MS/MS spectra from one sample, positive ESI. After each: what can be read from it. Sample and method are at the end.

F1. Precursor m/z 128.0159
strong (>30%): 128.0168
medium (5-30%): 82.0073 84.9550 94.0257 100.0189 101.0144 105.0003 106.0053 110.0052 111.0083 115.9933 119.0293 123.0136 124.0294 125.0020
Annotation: Composition C5H6NOS+; not identified further. A better scan would help confirm this. Retention time: 0.2 min.

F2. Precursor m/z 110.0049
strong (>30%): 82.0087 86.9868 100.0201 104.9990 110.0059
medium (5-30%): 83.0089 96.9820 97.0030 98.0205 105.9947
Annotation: Ion formula probably C5H4NS+. This ion alone may not settle the call. Retention time: 0.2 min.

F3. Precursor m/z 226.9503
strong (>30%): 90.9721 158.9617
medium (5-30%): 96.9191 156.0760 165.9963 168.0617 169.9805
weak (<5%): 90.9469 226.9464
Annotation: Likely salt cluster ion: C3HO4F3Na3+. A better scan would help confirm this. Retention time: 0.2 min.

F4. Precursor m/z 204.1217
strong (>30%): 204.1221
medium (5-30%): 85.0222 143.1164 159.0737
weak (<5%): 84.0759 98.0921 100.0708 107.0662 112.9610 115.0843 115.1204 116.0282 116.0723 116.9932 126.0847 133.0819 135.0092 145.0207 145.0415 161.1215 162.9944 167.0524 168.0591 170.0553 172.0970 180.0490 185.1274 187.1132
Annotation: Composition C9H18NO4+; not identified further. A better scan would help confirm this. Retention time: 0.3 min.

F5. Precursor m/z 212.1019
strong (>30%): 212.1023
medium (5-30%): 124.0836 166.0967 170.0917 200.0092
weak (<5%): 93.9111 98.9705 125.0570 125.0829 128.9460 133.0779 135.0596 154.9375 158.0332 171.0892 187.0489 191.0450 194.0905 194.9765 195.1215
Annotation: Composition C9H14N3O3+; not identified further. A better scan would help confirm this. Retention time: 0.3 min.

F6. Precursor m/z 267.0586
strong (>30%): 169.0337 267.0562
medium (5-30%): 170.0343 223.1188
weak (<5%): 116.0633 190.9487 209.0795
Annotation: [M+Na]+ of C9H12N2O6, probably Pseudouridine, O=c1[nH]cc(C2OC(CO)C(O)C2O)c(=O)[nH]1. This ion alone may not settle the call. Retention time: 0.3 min.

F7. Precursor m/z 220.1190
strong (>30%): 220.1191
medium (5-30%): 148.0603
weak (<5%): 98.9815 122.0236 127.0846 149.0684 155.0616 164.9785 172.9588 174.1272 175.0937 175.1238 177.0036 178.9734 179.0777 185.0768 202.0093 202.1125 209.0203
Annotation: [M+H]+ of C10H13N5O, probably Zeatin, CC(=CCNc1nc[nH]c2ncnc1-2)CO. A better scan would help confirm this. Retention time: 0.4 min.
Peak formulas, by exact mass: 148.0603 C6H6N5+ from *CNc1nc[nH]c2ncnc1-2 | 220.1191 C10H14N5O+ precursor
Chance of each structure for C10H13N5O [M+H]+: Zeatin, CC(=CCNc1nc[nH]c2ncnc1-2)CO: 0.84 | something else: 0.16

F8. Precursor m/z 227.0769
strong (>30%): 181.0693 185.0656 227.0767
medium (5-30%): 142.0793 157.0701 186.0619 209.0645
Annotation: [M+H]+ of C8H10N4O4, probably 5-Acetylamino-6-formylamino-3-methyluracil, CC(=O)Nc1c(NC=O)[nH]c(=O)n(C)c1=O. Likely class: Organonitrogen compounds. Retention time: 0.4 min.
Peak formulas, by exact mass: 157.0701 C5H9N4O2+ loss of C3H2O2 | 181.0693 C7H9N4O2+ loss of CH2O2 | 185.0656 C6H9N4O3+ loss of C2H2O | 209.0645 C8H9N4O3+ loss of H2O | 227.0767 C8H11N4O4+ precursor
Chance of each structure for C8H10N4O4 [M+H]+: 5-Acetylamino-6-formylamino-3-methyluracil, CC(=O)Nc1c(NC=O)[nH]c(=O)n(C)c1=O: 0.77 | something else: 0.23

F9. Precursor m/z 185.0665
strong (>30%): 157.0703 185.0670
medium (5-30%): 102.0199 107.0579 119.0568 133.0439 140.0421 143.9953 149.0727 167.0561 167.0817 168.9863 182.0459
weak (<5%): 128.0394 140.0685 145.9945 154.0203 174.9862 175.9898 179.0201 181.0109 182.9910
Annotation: Likely formula C6H8N4O3 ([M+H]+, ion C6H9N4O3+). A better scan would help confirm this. Retention time: 0.4 min.
Peak formulas, by exact mass: 157.0703 C5H9N4O2+ loss of CO | 167.0561 C6H7N4O2+ loss of H2O | 185.0670 C6H9N4O3+ precursor
Chance of each structure for C6H8N4O3 [M+H]+: N-(6-amino-3-methyl-2,4-dioxo-1H-pyrimidin-5-yl)formamide, Cn1c(=O)[nH]c(N)c(NC=O)c1=O: 0.15 | 2-hydroxy-1-methyl-2,3,7,9-tetrahydropurine-6,8-dione, CN1C(=O)c2[nH]c(=O)[nH]c2NC1O: 0.10 | Cn1c(=O)[nH]c(NC=O)c(N)c1=O (in silico): 0.04 | something else: 0.71

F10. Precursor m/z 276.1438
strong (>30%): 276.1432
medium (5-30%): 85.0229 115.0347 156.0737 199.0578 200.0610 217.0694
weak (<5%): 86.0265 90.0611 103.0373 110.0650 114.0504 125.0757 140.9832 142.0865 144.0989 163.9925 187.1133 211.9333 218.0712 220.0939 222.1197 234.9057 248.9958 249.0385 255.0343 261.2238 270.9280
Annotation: Ion formula probably C12H22NO6+. A better scan would help confirm this. Retention time: 0.5 min.

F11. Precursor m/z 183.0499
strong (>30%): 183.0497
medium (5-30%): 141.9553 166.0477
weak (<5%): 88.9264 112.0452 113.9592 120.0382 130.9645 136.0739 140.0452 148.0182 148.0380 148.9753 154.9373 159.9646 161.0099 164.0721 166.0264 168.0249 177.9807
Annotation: Composition C6H7N4O3+; not identified further. A better scan would help confirm this. Retention time: 0.5 min.

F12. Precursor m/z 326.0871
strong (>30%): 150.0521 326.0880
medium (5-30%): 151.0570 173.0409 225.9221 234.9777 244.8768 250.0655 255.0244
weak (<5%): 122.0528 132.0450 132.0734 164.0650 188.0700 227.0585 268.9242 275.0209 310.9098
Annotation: Composition C14H16NO8+; not identified further. A better scan would help confirm this. Retention time: 0.5 min.
Peak formulas, by exact mass: 132.0450 C8H6NO+ | 188.0700 C11H10NO2+ | 326.0880 C14H16NO8+ precursor

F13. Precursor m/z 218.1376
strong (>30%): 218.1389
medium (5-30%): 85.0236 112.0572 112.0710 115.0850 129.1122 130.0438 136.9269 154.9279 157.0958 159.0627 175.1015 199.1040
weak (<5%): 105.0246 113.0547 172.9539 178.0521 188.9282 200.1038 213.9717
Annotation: Composition C10H20NO4+; not identified further. Retention time: 0.5 min.

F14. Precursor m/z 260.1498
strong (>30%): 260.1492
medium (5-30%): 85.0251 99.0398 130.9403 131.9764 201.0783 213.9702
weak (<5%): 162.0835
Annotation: Composition C12H22NO5+; not identified further. A better scan would help confirm this. Retention time: 0.5 min.

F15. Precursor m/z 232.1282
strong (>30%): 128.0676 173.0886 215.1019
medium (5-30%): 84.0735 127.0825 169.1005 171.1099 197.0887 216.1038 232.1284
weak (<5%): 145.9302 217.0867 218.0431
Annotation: Composition C9H18N3O4+; not identified further. A better scan would help confirm this. Retention time: 0.5 min.

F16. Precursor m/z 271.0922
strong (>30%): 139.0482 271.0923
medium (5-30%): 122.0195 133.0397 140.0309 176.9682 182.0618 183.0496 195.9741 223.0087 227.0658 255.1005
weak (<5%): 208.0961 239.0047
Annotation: Likely formula C11H14N2O6 ([M+H]+, ion C11H15N2O6+). A better scan would help confirm this. Retention time: 0.5 min.
Peak formulas, by exact mass: 133.0397 C7H5N2O+ | 139.0482 C6H7N2O2+ | 227.0658 C9H11N2O5+ loss of C2H4O | 271.0923 C11H15N2O6+ precursor
Chance of each structure for C11H14N2O6 [M+H]+: 1 Beta-ribofuranosylpyridin-4-one 3-carboxamide, NC(=O)c1cn(C2OC(CO)C(O)C2O)ccc1=O: 0.13 | NC(=O)c1cccn(C2OC(CO)C(O)C2O)c1=O: 0.05 | something else: 0.82

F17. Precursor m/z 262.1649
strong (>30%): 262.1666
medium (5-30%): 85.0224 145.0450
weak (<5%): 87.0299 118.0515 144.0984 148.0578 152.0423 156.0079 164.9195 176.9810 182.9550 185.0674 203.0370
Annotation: Composition C12H24NO5+; not identified further. A better scan would help confirm this. Retention time: 0.5 min.

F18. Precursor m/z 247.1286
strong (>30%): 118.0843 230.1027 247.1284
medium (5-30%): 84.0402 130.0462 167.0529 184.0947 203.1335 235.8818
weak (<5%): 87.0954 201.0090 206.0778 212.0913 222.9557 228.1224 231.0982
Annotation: Likely formula C10H18N2O5 ([M+H]+, ion C10H19N2O5+). A better scan would help confirm this. Retention time: 0.6 min.
Peak formulas, by exact mass: 118.0843 C5H12NO2+ | 184.0947 C9H14NO3+ loss of CH5NO2 | 212.0913 C10H14NO4+ loss of H2O + NH3 | 230.1027 C10H16NO5+ loss of NH3 | 231.0982 C9H15N2O5+ loss of CH4 | 247.1284 C10H19N2O5+ precursor
Chance of each structure for C10H18N2O5 [M+H]+: gamma-glutamylvaline, CC(C)C(NC(=O)CCC(N)C(=O)O)C(=O)O: 0.31 | 2-amino-5-[[(1S)-1-carboxybutyl]amino]-5-oxopentanoic acid, CCCC(NC(=O)CCC(N)C(=O)O)C(=O)O: 0.13 | something else: 0.56

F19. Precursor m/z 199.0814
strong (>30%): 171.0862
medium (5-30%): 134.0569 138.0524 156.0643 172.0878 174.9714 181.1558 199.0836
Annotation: Likely formula C7H10N4O3 ([M+H]+, ion C7H11N4O3+). A better scan would help confirm this. Retention time: 0.6 min.
Peak formulas, by exact mass: 134.0569 C3H8N3O3+ loss of C4H3N | 171.0862 C6H11N4O2+ loss of CO | 199.0836 C7H11N4O3+ precursor

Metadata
Sample origin: Homo sapiens
Mass spectrometer: maXis
Clinical group: healthy
Material: urine
Project: DrugMetabolism
